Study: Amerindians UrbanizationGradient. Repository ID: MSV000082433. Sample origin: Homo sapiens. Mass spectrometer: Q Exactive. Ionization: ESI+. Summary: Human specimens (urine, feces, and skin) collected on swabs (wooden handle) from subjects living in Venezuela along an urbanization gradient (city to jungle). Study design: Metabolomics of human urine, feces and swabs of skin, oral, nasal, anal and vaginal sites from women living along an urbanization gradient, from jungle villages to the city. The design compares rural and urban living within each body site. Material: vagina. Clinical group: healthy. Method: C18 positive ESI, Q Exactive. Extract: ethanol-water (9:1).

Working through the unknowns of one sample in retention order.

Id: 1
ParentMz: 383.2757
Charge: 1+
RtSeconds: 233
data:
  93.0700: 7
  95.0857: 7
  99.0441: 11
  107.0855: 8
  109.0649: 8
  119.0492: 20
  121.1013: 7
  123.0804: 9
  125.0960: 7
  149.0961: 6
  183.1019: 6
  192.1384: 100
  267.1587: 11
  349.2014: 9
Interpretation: Small ions: 107.0855 C8H11+, 95.0857 C7H11+, 93.0700 C7H9+. Formula: undetermined. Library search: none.

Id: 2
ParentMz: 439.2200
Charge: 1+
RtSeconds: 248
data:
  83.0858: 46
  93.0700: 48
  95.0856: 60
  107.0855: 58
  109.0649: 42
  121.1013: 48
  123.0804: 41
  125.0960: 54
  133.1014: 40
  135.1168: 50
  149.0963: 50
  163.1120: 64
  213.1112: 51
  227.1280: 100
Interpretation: Small ions: 135.1168 C10H15+, 107.0855 C8H11+, 95.0856 C7H11+, 93.0700 C7H9+, 83.0858 C6H11+. Formula: undetermined. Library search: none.

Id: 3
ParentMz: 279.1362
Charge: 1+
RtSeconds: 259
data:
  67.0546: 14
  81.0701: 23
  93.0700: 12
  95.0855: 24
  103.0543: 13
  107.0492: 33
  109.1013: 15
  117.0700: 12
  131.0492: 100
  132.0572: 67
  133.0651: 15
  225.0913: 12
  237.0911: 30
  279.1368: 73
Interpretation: Tentative composition C19H19O2+.
Fragment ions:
67.0546: C5H7+
81.0701: C6H9+
93.0700: C7H9+
95.0855: C7H11+
103.0543: C8H7+
107.0492: C7H7O+
109.1013: C8H13+
117.0700: C9H9+
131.0492: C9H7O+
132.0572: C9H8O+•
133.0651: C9H9O+
225.0913: C15H13O2+
237.0911: C16H13O2+
279.1368: precursor

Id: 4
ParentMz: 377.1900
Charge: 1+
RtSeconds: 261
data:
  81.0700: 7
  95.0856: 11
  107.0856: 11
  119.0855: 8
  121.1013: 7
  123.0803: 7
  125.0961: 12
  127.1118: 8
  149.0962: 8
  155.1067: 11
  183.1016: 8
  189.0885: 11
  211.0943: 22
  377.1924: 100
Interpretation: Small ions: 119.0855 C9H11+, 107.0856 C8H11+, 95.0856 C7H11+, 81.0700 C6H9+. Formula: undetermined. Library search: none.

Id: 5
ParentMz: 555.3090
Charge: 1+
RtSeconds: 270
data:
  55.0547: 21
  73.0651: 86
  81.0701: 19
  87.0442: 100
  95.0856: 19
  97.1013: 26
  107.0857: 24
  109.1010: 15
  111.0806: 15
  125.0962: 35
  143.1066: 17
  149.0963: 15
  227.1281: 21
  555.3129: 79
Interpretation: Small ions: 109.1010 C8H13+, 107.0857 C8H11+, 97.1013 C7H13+, 95.0856 C7H11+, 87.0442 C4H7O2+, 81.0701 C6H9+, 73.0651 C4H9O+, 55.0547 C4H7+. Ranked ion formulas (unconfirmed): C36H43O5+ (100% of fragment height). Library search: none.

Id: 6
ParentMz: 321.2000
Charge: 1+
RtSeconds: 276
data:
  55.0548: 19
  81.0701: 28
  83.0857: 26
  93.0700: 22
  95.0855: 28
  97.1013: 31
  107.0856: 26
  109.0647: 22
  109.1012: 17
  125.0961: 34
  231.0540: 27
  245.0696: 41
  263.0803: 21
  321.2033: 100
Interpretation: Small ions: 109.1012 C8H13+, 107.0856 C8H11+, 97.1013 C7H13+, 95.0855 C7H11+, 93.0700 C7H9+, 83.0857 C6H11+, 81.0701 C6H9+, 55.0548 C4H7+. Formula: undetermined. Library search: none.

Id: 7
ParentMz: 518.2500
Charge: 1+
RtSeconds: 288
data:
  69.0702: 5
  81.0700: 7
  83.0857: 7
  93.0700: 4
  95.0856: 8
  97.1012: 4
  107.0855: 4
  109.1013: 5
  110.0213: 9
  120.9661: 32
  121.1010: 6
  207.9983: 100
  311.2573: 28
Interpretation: A weak lead: LPS 16:1, C22H42NO9P, [M+Na]+.
Fragment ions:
69.0702: C5H9+
81.0700: C6H9+
83.0857: C6H11+
93.0700: C7H9+
95.0856: C7H11+
97.1012: C7H13+
107.0855: C8H11+
109.1013: C8H13+
110.0213: C3H5NNaO2+
207.9983: C3H8NNaO6P+

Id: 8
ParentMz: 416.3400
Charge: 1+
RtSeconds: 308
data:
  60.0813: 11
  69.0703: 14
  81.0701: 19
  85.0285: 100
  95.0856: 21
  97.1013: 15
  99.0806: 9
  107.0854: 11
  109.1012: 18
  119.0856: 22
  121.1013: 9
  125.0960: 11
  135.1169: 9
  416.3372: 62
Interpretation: A weak lead: CAR 16:0;O, C23H45NO5, [M+H]+.
Fragment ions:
60.0813: C3H10N+
69.0703: C5H9+
81.0701: C6H9+
85.0285: C4H5O2+
95.0856: C7H11+
97.1013: C7H13+
99.0806: C6H11O+
107.0854: C8H11+
109.1012: C8H13+
119.0856: C9H11+
135.1169: C10H15+
416.3372: precursor

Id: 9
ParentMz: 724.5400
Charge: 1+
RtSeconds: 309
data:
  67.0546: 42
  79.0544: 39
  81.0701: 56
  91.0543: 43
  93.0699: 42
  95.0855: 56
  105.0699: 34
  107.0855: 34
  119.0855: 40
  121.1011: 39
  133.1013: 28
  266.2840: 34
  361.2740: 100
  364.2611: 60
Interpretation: Small ions: 119.0855 C9H11+, 107.0855 C8H11+, 105.0699 C8H9+, 95.0855 C7H11+, 93.0699 C7H9+, 91.0543 C7H7+, 81.0701 C6H9+, 79.0544 C6H7+, 67.0546 C5H7+. Ranked ion formulas (unconfirmed): C41H74NO9+ (100% of fragment height). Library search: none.

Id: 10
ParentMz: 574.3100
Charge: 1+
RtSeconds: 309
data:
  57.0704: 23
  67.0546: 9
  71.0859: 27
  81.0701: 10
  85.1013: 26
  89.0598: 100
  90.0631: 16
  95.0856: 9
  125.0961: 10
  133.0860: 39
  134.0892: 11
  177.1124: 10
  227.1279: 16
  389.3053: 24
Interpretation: Tentative composition C28H49NO9P+. A better scan would help confirm this.
Fragment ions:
57.0704: C4H9+
67.0546: C5H7+
71.0859: C5H11+
81.0701: C6H9+
85.1013: C6H13+
89.0598: C4H9O2+
95.0856: C7H11+
177.1124: C8H17O4+
227.1279: C12H19O4+
389.3053: C25H41O3+

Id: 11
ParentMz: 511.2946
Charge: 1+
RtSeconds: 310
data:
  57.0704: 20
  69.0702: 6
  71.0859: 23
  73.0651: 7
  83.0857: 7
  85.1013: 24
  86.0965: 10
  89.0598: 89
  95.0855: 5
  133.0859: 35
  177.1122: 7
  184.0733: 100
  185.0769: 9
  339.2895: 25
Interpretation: Small ions: 95.0855 C7H11+, 89.0598 C4H9O2+, 86.0965 C5H12N+, 85.1013 C6H13+, 83.0857 C6H11+, 73.0651 C4H9O+, 71.0859 C5H11+, 69.0702 C5H9+, 57.0704 C4H9+. Formula: undetermined. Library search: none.

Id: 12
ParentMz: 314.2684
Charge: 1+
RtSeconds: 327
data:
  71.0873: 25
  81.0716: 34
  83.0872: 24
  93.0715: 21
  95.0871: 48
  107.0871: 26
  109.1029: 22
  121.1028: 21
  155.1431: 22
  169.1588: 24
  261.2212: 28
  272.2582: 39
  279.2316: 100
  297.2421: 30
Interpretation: Ion formula C18H36NO3+; adduct and structure open. This ion alone may not settle the call. Some main peaks are unassigned, so the spectrum may be mixed.

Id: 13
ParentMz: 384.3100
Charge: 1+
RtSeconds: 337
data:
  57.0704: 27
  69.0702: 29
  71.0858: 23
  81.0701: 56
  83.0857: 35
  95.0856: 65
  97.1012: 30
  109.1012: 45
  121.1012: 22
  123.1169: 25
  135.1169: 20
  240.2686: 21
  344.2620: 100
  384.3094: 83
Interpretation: Ion formula C22H42NO4+; adduct and structure open.
Fragment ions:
57.0704: C4H9+
69.0702: C5H9+
71.0858: C5H11+
81.0701: C6H9+
83.0857: C6H11+
95.0856: C7H11+
97.1012: C7H13+
109.1012: C8H13+
123.1169: C9H15+
135.1169: C10H15+
240.2686: C16H34N+
384.3094: precursor

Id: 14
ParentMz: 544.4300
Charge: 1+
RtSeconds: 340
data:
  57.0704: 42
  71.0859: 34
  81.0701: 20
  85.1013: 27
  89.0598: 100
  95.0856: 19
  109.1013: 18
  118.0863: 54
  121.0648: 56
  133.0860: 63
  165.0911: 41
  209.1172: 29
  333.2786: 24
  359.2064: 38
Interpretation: Small ions: 118.0863 C5H12NO2+, 109.1013 C8H13+, 95.0856 C7H11+, 89.0598 C4H9O2+, 85.1013 C6H13+, 81.0701 C6H9+, 71.0859 C5H11+, 57.0704 C4H9+. Ranked ion formulas (unconfirmed): C29H58N3O6+ (95% of fragment height). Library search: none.

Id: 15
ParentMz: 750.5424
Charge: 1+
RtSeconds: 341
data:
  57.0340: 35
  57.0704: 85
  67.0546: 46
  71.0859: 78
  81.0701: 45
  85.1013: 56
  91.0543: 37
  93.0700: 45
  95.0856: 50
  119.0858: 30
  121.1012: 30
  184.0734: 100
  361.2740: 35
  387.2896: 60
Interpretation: Tentative composition C43H77NO7P+. Likely class: Glycerophospholipids.
Fragment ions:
57.0340: C3H5O+
57.0704: C4H9+
67.0546: C5H7+
71.0859: C5H11+
81.0701: C6H9+
85.1013: C6H13+
91.0543: C7H7+
93.0700: C7H9+
95.0856: C7H11+
119.0858: C9H11+
184.0734: C5H15NO4P+
361.2740: C23H37O3+
387.2896: C25H39O3+

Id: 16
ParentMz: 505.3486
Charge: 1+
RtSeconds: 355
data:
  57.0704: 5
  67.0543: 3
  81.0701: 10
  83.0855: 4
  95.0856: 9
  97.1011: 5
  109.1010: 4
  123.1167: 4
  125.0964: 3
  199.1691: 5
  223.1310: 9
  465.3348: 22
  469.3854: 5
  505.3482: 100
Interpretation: C28H50NaO6+; most likely C28H50O6 as [M+Na]+. No structure assigned. This ion alone may not settle the call.
Fragment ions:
57.0704: C4H9+
67.0543: C5H7+
81.0701: C6H9+
83.0855: C6H11+
95.0856: C7H11+
97.1011: C7H13+
109.1010: C8H13+
123.1167: C9H15+
199.1691: C12H23O2+
223.1310: C11H20NaO3+
505.3482: precursor

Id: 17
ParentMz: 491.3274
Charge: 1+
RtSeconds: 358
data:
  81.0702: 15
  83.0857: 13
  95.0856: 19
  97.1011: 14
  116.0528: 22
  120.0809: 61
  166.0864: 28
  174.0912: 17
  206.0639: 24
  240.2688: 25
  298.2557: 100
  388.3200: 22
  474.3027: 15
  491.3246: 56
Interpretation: Losses from the precursor: NH3 to 474.3027. Small ions: 120.0809 C8H10N+, 97.1011 C7H13+, 95.0856 C7H11+, 83.0857 C6H11+, 81.0702 C6H9+. Ranked ion formulas (unconfirmed): C23H47N4O5S+ (100% of fragment height); C28H47N2O3S+ (100% of fragment height). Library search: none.

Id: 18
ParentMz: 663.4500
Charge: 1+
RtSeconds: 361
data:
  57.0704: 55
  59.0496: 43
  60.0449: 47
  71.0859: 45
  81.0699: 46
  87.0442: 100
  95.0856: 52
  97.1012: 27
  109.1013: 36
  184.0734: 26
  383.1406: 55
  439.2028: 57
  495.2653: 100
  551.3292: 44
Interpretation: Tentative composition C42H64O4P+. A better scan would help confirm this.
Fragment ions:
57.0704: C4H9+
59.0496: C3H7O+
71.0859: C5H11+
81.0699: C6H9+
95.0856: C7H11+
97.1012: C7H13+
109.1013: C8H13+
383.1406: C22H24O4P+
439.2028: C26H32O4P+
495.2653: C30H40O4P+
551.3292: C34H48O4P+

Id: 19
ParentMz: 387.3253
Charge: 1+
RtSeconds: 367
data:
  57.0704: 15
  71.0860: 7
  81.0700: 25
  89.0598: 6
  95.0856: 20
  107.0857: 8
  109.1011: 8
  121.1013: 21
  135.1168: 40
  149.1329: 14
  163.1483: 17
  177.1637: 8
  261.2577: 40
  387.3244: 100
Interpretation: Tentative composition C26H43O2+.
Fragment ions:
57.0704: C4H9+
71.0860: C5H11+
81.0700: C6H9+
95.0856: C7H11+
107.0857: C8H11+
109.1011: C8H13+
135.1168: C10H15+
149.1329: C11H17+
163.1483: C12H19+
177.1637: C13H21+
261.2577: C19H33+
387.3244: precursor

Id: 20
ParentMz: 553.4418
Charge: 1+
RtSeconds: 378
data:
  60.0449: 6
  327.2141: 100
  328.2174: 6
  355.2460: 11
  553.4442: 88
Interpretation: Small ions: 60.0449 C2H6NO+. Ranked ion formulas (unconfirmed): C28H61N2O8+ (94% of fragment height). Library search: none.

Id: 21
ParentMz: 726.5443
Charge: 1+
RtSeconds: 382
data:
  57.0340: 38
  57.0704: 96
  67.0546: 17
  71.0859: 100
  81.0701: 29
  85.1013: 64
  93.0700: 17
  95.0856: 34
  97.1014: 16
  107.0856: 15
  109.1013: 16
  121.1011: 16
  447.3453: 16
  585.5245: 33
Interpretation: Tentative composition C41H77NO7P+.
Fragment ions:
57.0340: C3H5O+
57.0704: C4H9+
67.0546: C5H7+
71.0859: C5H11+
81.0701: C6H9+
85.1013: C6H13+
93.0700: C7H9+
95.0856: C7H11+
97.1014: C7H13+
107.0856: C8H11+
109.1013: C8H13+
447.3453: C28H47O4+
585.5245: C39H69O3+

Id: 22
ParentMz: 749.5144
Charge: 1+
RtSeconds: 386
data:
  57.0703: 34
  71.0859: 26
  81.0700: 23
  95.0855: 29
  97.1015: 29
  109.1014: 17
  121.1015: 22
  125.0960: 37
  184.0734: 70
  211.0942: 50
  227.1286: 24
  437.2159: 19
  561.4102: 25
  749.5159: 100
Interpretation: Small ions: 109.1014 C8H13+, 97.1015 C7H13+, 95.0855 C7H11+, 81.0700 C6H9+, 71.0859 C5H11+, 57.0703 C4H9+. Ranked ion formulas (unconfirmed): C41H74NaO10+ (100% of fragment height). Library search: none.

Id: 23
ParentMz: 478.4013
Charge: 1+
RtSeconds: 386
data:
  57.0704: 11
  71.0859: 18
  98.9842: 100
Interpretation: Small ions: 71.0859 C5H11+, 57.0704 C4H9+. Ranked ion formulas (unconfirmed): C26H57NO4P+ (93% of fragment height). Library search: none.

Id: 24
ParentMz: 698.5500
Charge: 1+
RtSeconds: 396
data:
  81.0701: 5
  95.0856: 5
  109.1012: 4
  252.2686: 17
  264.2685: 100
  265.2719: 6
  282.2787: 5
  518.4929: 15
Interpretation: Small ions: 95.0856 C7H11+, 81.0701 C6H9+. Formula: undetermined. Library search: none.

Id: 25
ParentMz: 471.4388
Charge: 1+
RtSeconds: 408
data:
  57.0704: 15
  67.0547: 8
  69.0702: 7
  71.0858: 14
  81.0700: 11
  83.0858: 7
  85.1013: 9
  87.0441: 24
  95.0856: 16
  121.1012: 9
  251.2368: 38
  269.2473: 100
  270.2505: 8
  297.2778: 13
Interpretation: Ranked ion formulas (unconfirmed): C29H59O4+ (93% of fragment height). The first would be C29H58O4 as [M+H]+. Assuming C29H59O4+: main product ions: 297.2778 C19H37O2+, 269.2473 C17H33O2+, 251.2368 C17H31O+, 95.0856 C7H11+, 87.0441 C4H7O2+, 85.1013 C6H13+, 83.0858 C6H11+, 81.0700 C6H9+, 71.0858 C5H11+, 69.0702 C5H9+, 67.0547 C5H7+, 57.0704 C4H9+. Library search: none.

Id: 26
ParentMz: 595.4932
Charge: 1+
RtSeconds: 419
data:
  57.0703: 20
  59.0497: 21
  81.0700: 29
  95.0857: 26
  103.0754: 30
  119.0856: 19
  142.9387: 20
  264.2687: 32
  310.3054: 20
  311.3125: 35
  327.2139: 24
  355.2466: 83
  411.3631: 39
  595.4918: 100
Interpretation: Small ions: 119.0856 C9H11+, 95.0857 C7H11+, 81.0700 C6H9+, 59.0497 C3H7O+, 57.0703 C4H9+. Formula: undetermined. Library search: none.

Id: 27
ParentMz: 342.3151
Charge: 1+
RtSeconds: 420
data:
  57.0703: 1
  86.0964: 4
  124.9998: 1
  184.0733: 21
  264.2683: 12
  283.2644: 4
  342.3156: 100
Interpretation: Losses from the precursor: C6H6 to 264.2683. Small ions: 86.0964 C5H12N+, 57.0703 C4H9+. Formula: undetermined. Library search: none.

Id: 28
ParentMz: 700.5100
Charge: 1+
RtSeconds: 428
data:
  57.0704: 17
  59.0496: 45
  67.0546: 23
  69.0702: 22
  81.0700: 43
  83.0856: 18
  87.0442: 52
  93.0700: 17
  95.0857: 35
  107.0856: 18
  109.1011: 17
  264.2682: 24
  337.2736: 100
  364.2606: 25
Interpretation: Small ions: 109.1011 C8H13+, 107.0856 C8H11+, 95.0857 C7H11+, 93.0700 C7H9+, 87.0442 C4H7O2+, 83.0856 C6H11+, 81.0700 C6H9+, 69.0702 C5H9+, 67.0546 C5H7+, 59.0496 C3H7O+, 57.0704 C4H9+. Ranked ion formulas (unconfirmed): C42H70NO7+ (100% of fragment height). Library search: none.

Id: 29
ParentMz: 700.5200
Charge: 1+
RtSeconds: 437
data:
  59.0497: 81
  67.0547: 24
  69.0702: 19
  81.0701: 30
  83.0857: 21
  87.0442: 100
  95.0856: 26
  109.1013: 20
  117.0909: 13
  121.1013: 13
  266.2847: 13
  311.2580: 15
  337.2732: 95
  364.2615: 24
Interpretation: Small ions: 109.1013 C8H13+, 95.0856 C7H11+, 87.0442 C4H7O2+, 83.0857 C6H11+, 81.0701 C6H9+, 69.0702 C5H9+, 67.0547 C5H7+, 59.0497 C3H7O+. Formula: undetermined. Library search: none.
